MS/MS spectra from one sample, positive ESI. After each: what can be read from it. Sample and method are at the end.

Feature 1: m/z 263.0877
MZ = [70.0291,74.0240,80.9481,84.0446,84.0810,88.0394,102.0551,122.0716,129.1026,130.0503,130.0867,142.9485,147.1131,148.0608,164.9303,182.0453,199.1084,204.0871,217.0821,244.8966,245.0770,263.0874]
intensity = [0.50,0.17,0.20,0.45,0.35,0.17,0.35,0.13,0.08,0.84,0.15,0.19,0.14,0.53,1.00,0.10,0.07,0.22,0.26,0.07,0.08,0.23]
label = ["C3H4NO+ (loss of C6H11NO6)","C2H4NO2+ (loss of C7H11NO5)","","C4H6NO+ (loss of C5H9NO6)","C5H10N+ (loss of C4H5NO7)","C3H6NO2+ (loss of C6H9NO5)","C4H8NO2+ (loss of C5H7NO5)","","C6H13N2O+ (loss of C3H2O6)","C5H8NO3+ (loss of C4H7NO4)","C6H12NO2+ (loss of C3H3NO5)","","C6H15N2O2+ (loss of C3O5)","C5H10NO4+ (loss of C4H5NO3)","","C8H8NO4+ (loss of CH7NO3)","","C8H14NO5+ (loss of CHNO2)","C8H13N2O5+ (loss of CH2O2)","","C9H13N2O6+ (loss of H2O)","C9H15N2O7+ (precursor)"]
-> Composition C9H15N2O7+; not identified further. Retention time: 17 s.

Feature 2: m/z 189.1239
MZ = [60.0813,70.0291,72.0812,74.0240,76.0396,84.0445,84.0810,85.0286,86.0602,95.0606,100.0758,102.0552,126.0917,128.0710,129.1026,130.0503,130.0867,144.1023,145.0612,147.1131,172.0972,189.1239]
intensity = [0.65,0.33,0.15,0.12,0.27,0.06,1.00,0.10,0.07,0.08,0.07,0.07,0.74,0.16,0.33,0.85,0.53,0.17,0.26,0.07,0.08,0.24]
label = ["C3H10N+ (loss of C5H7NO3)","C3H4NO+ (loss of C5H13NO2)","C4H10N+ (loss of C4H7NO3)","C2H4NO2+ (loss of C6H13NO)","C2H6NO2+ (loss of C6H11NO)","C4H6NO+ (loss of C4H11NO2)","C5H10N+ (loss of C3H7NO3)","C4H5O2+ (loss of C4H12N2O)","C4H8NO+ (loss of C4H9NO2)","C5H7N2+ (loss of C3H10O3)","C5H10NO+ (loss of C3H7NO2)","C4H8NO2+ (loss of C4H9NO)","C7H12NO+ (loss of CH5NO2)","C6H10NO2+ (loss of C2H7NO)","C6H13N2O+ (loss of C2H4O2)","C5H8NO3+ (loss of C3H9N)","C6H12NO2+ (loss of C2H5NO)","C7H14NO2+ (loss of CH3NO)","C5H9N2O3+ (loss of C3H8)","C6H15N2O2+ (loss of C2H2O)","C8H14NO3+ (loss of NH3)","C8H17N2O3+ (precursor)"]
-> Ion C8H17N2O3+, likely [M+H]+ of C8H16N2O3; structure open. Likely class: Carboxylic acids and derivatives. Retention time: 17 s.
Ranked candidates for C8H16N2O3 [M+H]+: 9% N-alpha-acetyllysine, CC(=O)NC(CCCCN)C(=O)O; 3% CC(C)NC(=O)CCC(N)C(=O)O; 88% something else

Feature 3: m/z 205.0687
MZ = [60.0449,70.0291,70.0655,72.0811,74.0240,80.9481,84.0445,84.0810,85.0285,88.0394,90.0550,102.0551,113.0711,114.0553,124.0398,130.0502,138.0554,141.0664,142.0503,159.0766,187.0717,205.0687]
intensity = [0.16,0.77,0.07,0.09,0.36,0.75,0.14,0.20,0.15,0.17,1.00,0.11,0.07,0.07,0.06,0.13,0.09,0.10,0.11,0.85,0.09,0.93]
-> Small ions: 159.0766 C6H11N2O3+, 141.0664 C6H9N2O2+, 138.0554 C7H8NO2+, 130.0502 C5H8NO3+, 124.0398 C6H6NO2+, 114.0553 C5H8NO2+, 113.0711 C5H9N2O+, 102.0551 C4H8NO2+, 88.0394 C3H6NO2+, 84.0810 C5H10N+, 84.0445 C4H6NO+, 74.0240 C2H4NO2+, 70.0655 C4H8N+, 70.0291 C3H4NO+, 60.0449 C2H6NO+. Formula: undetermined. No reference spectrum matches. Retention time: 18 s.

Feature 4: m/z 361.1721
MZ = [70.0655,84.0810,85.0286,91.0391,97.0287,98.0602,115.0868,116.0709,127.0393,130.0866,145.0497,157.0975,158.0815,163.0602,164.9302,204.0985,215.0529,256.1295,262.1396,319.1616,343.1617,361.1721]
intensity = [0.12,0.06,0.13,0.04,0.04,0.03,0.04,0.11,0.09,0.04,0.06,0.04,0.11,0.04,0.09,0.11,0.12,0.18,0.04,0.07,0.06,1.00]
label = ["C4H8N+","C5H10N+","C4H5O2+","C3H7O3+","C5H5O2+","C5H8NO+","C5H11N2O+","C5H10NO2+","C6H7O3+","C6H12NO2+","C6H9O4+","C7H13N2O2+","C7H12NO3+","C6H11O5+ (loss of C8H14N4O2)","","C7H14N3O4+ (loss of C7H11NO3)","","C11H18N3O4+ (loss of C3H7NO3)","C10H20N3O5+ (loss of C4H5NO2)","C12H23N4O6+ (loss of C2H2O)","C14H23N4O6+ (loss of H2O)","C14H25N4O7+ (precursor)"]
-> Ion C14H25N4O7+, likely [M+H]+ of C14H24N4O7; structure open. Retention time: 18 s.
Ranked candidates for C14H24N4O7 [M+H]+: 16% CC(=O)NC(CCCN=C1NC(=O)C(CC(O)C(O)CO)N1)C(=O)O (in silico); 84% something else

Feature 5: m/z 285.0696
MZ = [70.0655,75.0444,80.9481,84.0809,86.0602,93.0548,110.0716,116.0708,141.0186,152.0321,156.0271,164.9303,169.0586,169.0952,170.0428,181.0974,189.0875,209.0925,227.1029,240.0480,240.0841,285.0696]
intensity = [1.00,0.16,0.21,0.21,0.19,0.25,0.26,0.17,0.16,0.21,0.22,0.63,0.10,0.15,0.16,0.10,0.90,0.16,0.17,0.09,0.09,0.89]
label = ["C4H8N+","C3H7O2+","","C5H10N+","C4H8NO+ (loss of C5H6NNaO6)","C3H9O3+ (loss of C6H5N2NaO4)","","C5H10NO2+ (loss of C4H4NNaO5)","C6H5O4+ (loss of C3H9N2NaO3)","C5H7NNaO3+ (loss of C4H7NO4)","C4H7NNaO4+ (loss of C5H7NO3)","","C5H10N2NaO3+ (loss of C4H4O4)","C6H14N2NaO2+ (loss of C3O5)","C5H9NNaO4+ (loss of C4H5NO3)","","C7H13N2O4+ (loss of C2HNaO3)","","","C8H11NNaO6+ (loss of CH3NO)","","C9H14N2NaO7+ (precursor)"]
-> [M+Na]+ of C9H14N2O7; a weak lead is Asp-Glu, NC(CC(=O)O)C(=O)NC(CCC(=O)O)C(=O)O or something close to it. Retention time: 19 s.

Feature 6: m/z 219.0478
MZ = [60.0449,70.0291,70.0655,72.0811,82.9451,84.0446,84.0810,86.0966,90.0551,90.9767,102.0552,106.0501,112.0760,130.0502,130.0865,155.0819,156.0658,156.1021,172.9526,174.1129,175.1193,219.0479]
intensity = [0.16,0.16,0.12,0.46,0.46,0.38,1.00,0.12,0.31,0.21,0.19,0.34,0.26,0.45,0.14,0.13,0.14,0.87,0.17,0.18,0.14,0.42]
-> Small ions: 84.0446 C4H6NO+, 70.0291 C3H4NO+, 60.0449 C2H6NO+. Formula: undetermined. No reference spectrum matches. Retention time: 19 s.

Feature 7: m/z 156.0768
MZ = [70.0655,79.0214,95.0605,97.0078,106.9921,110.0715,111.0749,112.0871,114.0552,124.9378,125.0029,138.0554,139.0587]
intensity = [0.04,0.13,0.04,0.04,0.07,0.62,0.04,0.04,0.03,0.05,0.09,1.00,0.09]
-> Likely histidine, NC(Cc1c[nH]cn1)C(=O)O (C6H9N3O2, [M+H]+). Retention time: 19 s.

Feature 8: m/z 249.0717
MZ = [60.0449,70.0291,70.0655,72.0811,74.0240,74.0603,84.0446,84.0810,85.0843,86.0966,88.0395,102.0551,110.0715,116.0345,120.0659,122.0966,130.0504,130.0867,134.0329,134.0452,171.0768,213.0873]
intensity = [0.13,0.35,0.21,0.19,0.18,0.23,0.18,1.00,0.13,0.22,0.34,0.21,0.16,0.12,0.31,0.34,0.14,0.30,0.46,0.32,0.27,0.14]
label = ["C2H6NO+ (loss of C6H7NO6)","C3H4NO+ (loss of C5H9NO6)","C4H8N+ (loss of C4H5NO7)","C4H10N+ (loss of C4H3NO7)","C2H4NO2+ (loss of C6H9NO5)","C3H8NO+ (loss of C5H5NO6)","C4H6NO+ (loss of C4H7NO6)","C5H10N+ (loss of C3H3NO7)","","C5H12N+ (loss of C3HNO7)","C3H6NO2+ (loss of C5H7NO5)","C4H8NO2+ (loss of C4H5NO5)","","C4H6NO3+ (loss of C4H7NO4)","C4H10NO3+ (loss of C4H3NO4)","","C5H8NO3+ (loss of C3H5NO4)","C6H12NO2+ (loss of C2HNO5)","","C4H8NO4+ (loss of C4H5NO3)","C7H11N2O3+ (loss of CH2O4)",""]
-> Likely Aspartyl-Aspartate, NC(CC(=O)O)C(=O)NC(CC(=O)O)C(=O)O or a close isomer (C8H12N2O7, [M+H]+). Retention time: 20 s.
Ranked candidates for C8H12N2O7 [M+H]+: 75% Aspartyl-Aspartate, NC(CC(=O)O)C(=O)NC(CC(=O)O)C(=O)O; 14% 2-((S)-3-Amino-3-carboxypropanamido)succinic acid, NC(CC(=O)NC(CC(=O)O)C(=O)O)C(=O)O; 11% something else

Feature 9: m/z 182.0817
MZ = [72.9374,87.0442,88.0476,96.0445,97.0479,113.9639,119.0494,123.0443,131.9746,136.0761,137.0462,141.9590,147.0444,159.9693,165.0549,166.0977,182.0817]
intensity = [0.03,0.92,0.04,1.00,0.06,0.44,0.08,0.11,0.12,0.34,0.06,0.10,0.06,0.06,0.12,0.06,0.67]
label = ["","C4H7O2+ (loss of C5H5NO)","","C5H6NO+ (loss of C4H6O2)","","","C8H7O+ (loss of CH5NO2)","C7H7O2+ (loss of C2H5NO)","","C8H10NO+ (loss of CH2O2)","","","C9H7O2+ (loss of H2O + NH3)","","C9H9O3+ (loss of NH3)","","C9H12NO3+ (precursor)"]
-> Tentatively Tyrosine, NC(Cc1ccc(O)cc1)C(=O)O (C9H11NO3, [M+H]+). Retention time: 20 s.
Ranked candidates for C9H11NO3 [M+H]+: 67% Tyrosine, NC(Cc1ccc(O)cc1)C(=O)O; 33% something else

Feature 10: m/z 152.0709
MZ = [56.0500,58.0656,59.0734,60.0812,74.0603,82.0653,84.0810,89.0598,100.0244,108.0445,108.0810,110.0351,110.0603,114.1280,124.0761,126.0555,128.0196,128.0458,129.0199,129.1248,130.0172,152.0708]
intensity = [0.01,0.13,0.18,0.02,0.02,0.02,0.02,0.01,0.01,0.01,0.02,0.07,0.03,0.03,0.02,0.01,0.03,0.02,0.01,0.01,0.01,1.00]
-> Tentative composition C8H10NO2+. Retention time: 20 s.

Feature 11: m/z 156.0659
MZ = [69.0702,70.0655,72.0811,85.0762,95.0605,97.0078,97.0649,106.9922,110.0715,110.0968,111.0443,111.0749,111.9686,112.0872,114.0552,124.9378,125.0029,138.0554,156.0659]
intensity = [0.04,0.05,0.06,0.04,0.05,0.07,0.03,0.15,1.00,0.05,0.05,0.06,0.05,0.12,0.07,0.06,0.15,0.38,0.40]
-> Tentative composition C7H10NO3+. May be an in-source fragment. Retention time: 21 s.

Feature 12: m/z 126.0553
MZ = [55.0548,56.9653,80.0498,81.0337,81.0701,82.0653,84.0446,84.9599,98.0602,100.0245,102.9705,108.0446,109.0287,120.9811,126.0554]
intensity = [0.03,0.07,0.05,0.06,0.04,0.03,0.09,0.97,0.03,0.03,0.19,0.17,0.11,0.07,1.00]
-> Composition C6H8NO2+; not identified further. Retention time: 21 s.

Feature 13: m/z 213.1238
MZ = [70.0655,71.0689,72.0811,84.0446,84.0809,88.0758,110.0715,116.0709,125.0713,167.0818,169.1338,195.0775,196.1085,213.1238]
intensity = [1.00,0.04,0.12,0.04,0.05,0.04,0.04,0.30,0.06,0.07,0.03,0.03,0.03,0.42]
label = ["C4H8N+ (loss of C6H9NO3)","","C4H10N+ (loss of C6H7NO3)","C4H6NO+ (loss of C6H11NO2)","C5H10N+ (loss of C5H7NO3)","","","C5H10NO2+ (loss of C5H7NO)","C6H9N2O+ (loss of C4H8O2)","C8H11N2O2+ (loss of C2H6O)","","","","C10H17N2O3+ (precursor)"]
-> [M+H]+ of C10H16N2O3; a weak lead is Pro-Pro, O=C(O)C1CCCN1C(=O)C1CCCN1 or something close to it. Likely class: Carboxylic acids and derivatives. Retention time: 21 s.
Ranked candidates for C10H16N2O3 [M+H]+: 70% Pro-Pro, O=C(O)C1CCCN1C(=O)C1CCCN1; 30% something else

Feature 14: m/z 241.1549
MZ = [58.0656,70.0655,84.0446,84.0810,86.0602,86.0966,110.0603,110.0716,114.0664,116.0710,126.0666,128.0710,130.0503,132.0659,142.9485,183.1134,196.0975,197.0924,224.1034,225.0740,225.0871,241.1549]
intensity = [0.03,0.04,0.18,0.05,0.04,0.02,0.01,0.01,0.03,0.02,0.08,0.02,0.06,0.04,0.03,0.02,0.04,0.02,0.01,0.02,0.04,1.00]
label = ["C3H8N+ (loss of C9H13NO3)","C4H8N+ (loss of C8H13NO3)","C4H6NO+ (loss of C8H15NO2)","C5H10N+ (loss of C7H11NO3)","C4H8NO+ (loss of C8H13NO2)","C5H12N+ (loss of C7H9NO3)","C6H8NO+ (loss of C6H13NO2)","","","C5H10NO2+ (loss of C7H11NO)","","","C5H8NO3+ (loss of C7H13N)","C5H10NO3+ (loss of C7H11N)","","C9H15N2O2+ (loss of C3H6O)","C10H14NO3+ (loss of C2H7N)","C9H13N2O3+ (loss of C3H8)","","","","C12H21N2O3+ (precursor)"]
-> Tentative composition C12H21N2O3+. Retention time: 22 s.

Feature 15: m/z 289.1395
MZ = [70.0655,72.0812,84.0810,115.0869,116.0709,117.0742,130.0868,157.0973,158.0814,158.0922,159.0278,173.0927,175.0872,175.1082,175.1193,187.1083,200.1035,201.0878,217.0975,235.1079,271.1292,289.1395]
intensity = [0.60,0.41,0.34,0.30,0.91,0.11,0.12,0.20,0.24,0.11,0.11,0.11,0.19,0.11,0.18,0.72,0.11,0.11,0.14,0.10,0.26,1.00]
label = ["C4H8N+","C4H10N+","C5H10N+","C5H11N2O+ (loss of C7H10O5)","C5H10NO2+ (loss of C7H11NO4)","","C6H12NO2+ (loss of C6H9NO4)","C7H13N2O2+ (loss of C5H8O4)","C7H12NO3+ (loss of C5H9NO3)","","","C7H13N2O3+ (loss of C5H8O3)","C10H11N2O+ (loss of C2H10O5)","C7H15N2O3+ (loss of C5H6O3)","","C8H15N2O3+ (loss of C4H6O3)","","C8H13N2O4+ (loss of C4H8O2)","C12H13N2O2+ (loss of H8O4)","C12H15N2O3+ (loss of 3 H2O)","C12H19N2O5+ (loss of H2O)","C12H21N2O6+ (precursor)"]
-> Ion C12H21N2O6+, likely [M+H]+ of C12H20N2O6; structure open. This scan alone may not settle the call. Retention time: 22 s.
Ranked candidates for C12H20N2O6 [M+H]+: 8% 4-[6-(2,3,4-trihydroxybutyl)pyrazin-2-yl]butane-1,2,3-triol, OCC(O)C(O)Cc1cncc(CC(O)C(O)CO)n1; 6% 4-[5-(2,3,4-trihydroxybutyl)pyrazin-2-yl]butane-1,2,3-triol, OCC(O)C(O)Cc1cnc(CC(O)C(O)CO)cn1 (in silico); 4% 1-[5-(3,4-dihydroxybutyl)pyrazin-2-yl]butane-1,2,3,4-tetrol, OCC(O)CCc1cnc(C(O)C(O)C(O)CO)cn1; 82% something else

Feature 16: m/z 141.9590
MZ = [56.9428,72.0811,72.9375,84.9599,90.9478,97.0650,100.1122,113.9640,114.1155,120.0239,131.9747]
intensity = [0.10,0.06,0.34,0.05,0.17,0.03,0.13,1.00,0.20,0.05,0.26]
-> Reads as inorganic or metal-containing ion. Retention time: 23 s.

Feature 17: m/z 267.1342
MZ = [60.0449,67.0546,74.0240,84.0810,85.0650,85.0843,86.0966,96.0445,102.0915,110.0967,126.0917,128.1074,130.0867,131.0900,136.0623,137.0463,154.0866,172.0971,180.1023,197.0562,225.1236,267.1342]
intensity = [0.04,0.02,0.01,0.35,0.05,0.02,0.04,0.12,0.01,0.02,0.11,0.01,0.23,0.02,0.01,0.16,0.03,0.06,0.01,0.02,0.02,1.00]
label = ["C2H6NO+","C5H7+","","C5H10N+ (loss of C8H9NO4)","C5H9O+ (loss of C8H10N2O3)","","C5H12N+ (loss of C8H7NO4)","C5H6NO+ (loss of C8H13NO3)","C5H12NO+ (loss of C8H7NO3)","C7H12N+ (loss of C6H7NO4)","C7H12NO+ (loss of C6H7NO3)","","C6H12NO2+ (loss of C7H7NO2)","","","","C8H12NO2+ (loss of C5H7NO2)","C8H14NO3+ (loss of C5H5NO)","","C8H9N2O4+ (loss of C5H10)","C11H17N2O3+ (loss of C2H2O)","C13H19N2O4+ (precursor)"]
-> Tentative composition C13H19N2O4+. Another ion of the same compound would help confirm this. Retention time: 23 s.

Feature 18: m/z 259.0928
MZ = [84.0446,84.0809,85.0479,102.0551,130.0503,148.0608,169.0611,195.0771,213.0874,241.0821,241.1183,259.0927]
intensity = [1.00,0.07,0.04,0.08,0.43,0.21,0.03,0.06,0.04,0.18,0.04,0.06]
label = ["C4H6NO+ (loss of C6H9NO5)","C5H10N+ (loss of C5H5NO6)","","C4H8NO2+ (loss of C6H7NO4)","C5H8NO3+ (loss of C5H7NO3)","C5H10NO4+ (loss of C5H5NO2)","","C9H11N2O3+ (loss of CH2O2 + H2O)","C9H13N2O4+ (loss of CH2O2)","C10H13N2O5+ (loss of H2O)","","C10H15N2O6+ (precursor)"]
-> [M+H-H2O]+ of C10H16N2O7; a weak lead is Glu-glu, NC(CCC(=O)O)C(=O)NC(CCC(=O)O)C(=O)O or something close to it. Likely class: Carboxylic acids and derivatives. Retention time: 23 s.
Ranked candidates: 53% Glu-glu, NC(CCC(=O)O)C(=O)NC(CCC(=O)O)C(=O)O as [M+H-H2O]+; 17% PyroGlu-Glu, O=C(O)CCC(NC(=O)C1CCC(=O)N1)C(=O)O as [M+H]+; 8% .gamma.-Glutamyl-L-glutamic Acid, NC(CCC(=O)NC(CCC(=O)O)C(=O)O)C(=O)O as [M+H-H2O]+; 22% something else

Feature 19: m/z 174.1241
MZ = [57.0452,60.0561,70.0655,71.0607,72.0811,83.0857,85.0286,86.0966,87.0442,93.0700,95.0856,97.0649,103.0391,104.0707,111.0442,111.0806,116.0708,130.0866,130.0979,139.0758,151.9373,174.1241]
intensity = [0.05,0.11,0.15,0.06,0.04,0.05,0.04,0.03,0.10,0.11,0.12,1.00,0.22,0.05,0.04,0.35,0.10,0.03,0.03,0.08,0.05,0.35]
label = ["C2H5N2+ (loss of C5H11NO2)","","C4H8N+ (loss of C3H8N2O2)","C3H7N2+ (loss of C4H9NO2)","","C6H11+ (loss of CH5N3O2)","C4H5O2+ (loss of C3H11N3)","","C4H7O2+ (loss of C3H9N3)","","","C6H9O+ (loss of CH7N3O)","","C4H10NO2+ (loss of C3H6N2)","","","C5H10NO2+ (loss of C2H6N2)","","","","","C7H16N3O2+ (precursor)"]
-> Ion C7H16N3O2+, likely [M+H]+ of C7H15N3O2; structure open. Retention time: 25 s.

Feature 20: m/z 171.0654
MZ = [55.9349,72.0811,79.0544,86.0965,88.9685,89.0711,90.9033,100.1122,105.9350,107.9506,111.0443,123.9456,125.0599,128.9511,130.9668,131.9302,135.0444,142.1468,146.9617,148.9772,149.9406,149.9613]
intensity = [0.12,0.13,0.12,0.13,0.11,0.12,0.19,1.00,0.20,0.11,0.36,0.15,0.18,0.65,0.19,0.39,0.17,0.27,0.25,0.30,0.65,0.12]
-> Mass differences fit 2 H2O to 135.0444, CH2O2 to 125.0599, C2H4O2 to 111.0443. Small ions: 125.0599 C7H9O2+, 111.0443 C6H7O2+, 89.0711 C3H9N2O+, 79.0544 C6H7+. Formula: undetermined. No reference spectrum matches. Retention time: 25 s.

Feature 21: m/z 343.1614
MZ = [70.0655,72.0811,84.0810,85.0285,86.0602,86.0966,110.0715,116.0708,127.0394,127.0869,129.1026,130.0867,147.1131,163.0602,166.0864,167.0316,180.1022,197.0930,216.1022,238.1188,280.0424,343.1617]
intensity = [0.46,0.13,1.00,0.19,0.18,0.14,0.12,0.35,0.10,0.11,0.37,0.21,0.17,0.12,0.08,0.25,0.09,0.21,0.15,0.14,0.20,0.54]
label = ["C4H8N+","C4H10N+","C5H10N+","C4H5O2+","C4H8NO+","C5H12N+","C5H8N3+","C5H10NO2+","C6H7O3+","C6H11N2O+","C6H13N2O+","C6H12NO2+","C6H15N2O2+ (loss of C8H8N2O4)","C6H11O5+ (loss of C8H12N4O)","C9H12NO2+ (loss of C5H11N3O4)","","C10H14NO2+ (loss of C4H9N3O4)","C9H13N2O3+ (loss of C5H10N2O3)","C13H14NO2+ (loss of CH9N3O4)","C11H16N3O3+ (loss of C3H7NO3)","","C14H23N4O6+ (precursor)"]
-> Tentative composition C14H23N4O6+. Retention time: 26 s.

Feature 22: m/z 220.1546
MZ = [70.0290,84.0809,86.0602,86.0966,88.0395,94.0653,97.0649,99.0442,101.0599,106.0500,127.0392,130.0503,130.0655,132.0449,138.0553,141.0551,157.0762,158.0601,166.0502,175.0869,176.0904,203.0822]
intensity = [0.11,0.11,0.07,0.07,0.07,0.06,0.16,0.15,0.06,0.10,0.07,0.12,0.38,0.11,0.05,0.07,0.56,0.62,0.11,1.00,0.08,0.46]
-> Composition C10H22NO4+; not identified further. This scan alone may not settle the call. Some main peaks are unassigned, so the spectrum may be mixed. Retention time: 26 s.

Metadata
Organism or sample type: Mus musculus
Mass spectrometer: Q Exactive
Preparation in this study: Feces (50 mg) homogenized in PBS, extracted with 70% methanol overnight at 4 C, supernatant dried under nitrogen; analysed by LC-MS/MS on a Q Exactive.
Run details: treatment: mono-colonized with Prevotella copri; material: feces
Study: Mono-Colonized GF Reporter Mice
